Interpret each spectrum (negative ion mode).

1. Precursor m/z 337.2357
50-100% | 255.233 [C16H31O2- (loss of C2H3NaO2)]
5-20% | 59.014 [C2H3O2-] / 165.814 / 220.027 / 337.236 [precursor]
Interpretation: Tentative composition C18H34NaO4-. Another ion of the same compound would help confirm this. Estimated probability 0.81. It comes off at 4.1 min. Energy setting: 30.

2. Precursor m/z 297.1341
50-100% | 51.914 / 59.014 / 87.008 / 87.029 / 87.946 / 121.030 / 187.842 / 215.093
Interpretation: Tentative composition C15H21O6-. A better scan would help confirm this. The spectrum may be mixed. It comes off at 4.1 min. Energy setting: 30.

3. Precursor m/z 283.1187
50-100% | 83.050 [C5H7O-] / 128.937
Interpretation: Composition C14H19O6-; not identified further. A better scan would help confirm this. Estimated probability 0.94. The spectrum may be mixed. It comes off at 4.1 min. Energy setting: 30.

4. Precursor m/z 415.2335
50-100% | 59.014 [C2H3O2-]
20-50% | 87.009 [C3H3O3-] / 415.233 [precursor]
5-20% | 197.101 / 224.252 / 342.947 / 391.436
Interpretation: Composition C21H35O8-; not identified further. A better scan would help confirm this. Estimated probability 0.97. The spectrum may be mixed. It comes off at 4.1 min. Energy setting: 30.
Candidates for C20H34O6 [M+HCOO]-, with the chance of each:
  Platenolide II, CCC1CC(C)C(O)C=CC=CCC(C)OC(=O)CC(O)C(OC)C1O 0.16
  not listed 0.84

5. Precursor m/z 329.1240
50-100% | 59.014 [C2H3O2-] / 87.009 [C3H3O3-]
20-50% | 113.061 [C6H9O2-]
Interpretation: Composition C15H21O8-; not identified further. A better scan would help confirm this. Estimated probability 0.92. The spectrum may be mixed. It comes off at 4.1 min. Energy setting: 30.

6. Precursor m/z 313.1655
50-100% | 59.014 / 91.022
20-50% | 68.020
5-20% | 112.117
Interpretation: Tentative composition C16H25O6-. A better scan would help confirm this. The spectrum may be mixed. It comes off at 4.1 min. Energy setting: 30.

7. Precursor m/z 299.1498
50-100% | 59.014 [C2H3O2-] / 87.009 [C3H3O3-] / 217.004 / 299.150 [precursor]
Interpretation: Tentative composition C15H23O6-. A better scan would help confirm this. Estimated probability 0.72. The spectrum may be mixed. It comes off at 4.1 min. Energy setting: 30.

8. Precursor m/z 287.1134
50-100% | 59.014 [C2H3O2-]
5-20% | 78.905 / 87.009 [C3H3O3-] / 135.162 / 203.974 / 227.972 / 287.115 [precursor]
Interpretation: Tentative composition C13H19O7-. Estimated probability 0.56. It comes off at 4.1 min. Energy setting: 30.

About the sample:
Organism or sample type: Caenorhabditis elegans
Acquired on: Thermo Orbitrap ID-X Tribrid
Study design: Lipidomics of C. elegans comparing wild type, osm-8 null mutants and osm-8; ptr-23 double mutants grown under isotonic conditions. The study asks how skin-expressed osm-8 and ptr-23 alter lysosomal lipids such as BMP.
Sample metadata: time: day 1 adult; method: negative mode lipidomics, C18; genotype: osm-8(dr170) mutant; medium: NGM plates with OP50, 51 mM NaCl; material: whole worms (day 1 adults)
Dataset: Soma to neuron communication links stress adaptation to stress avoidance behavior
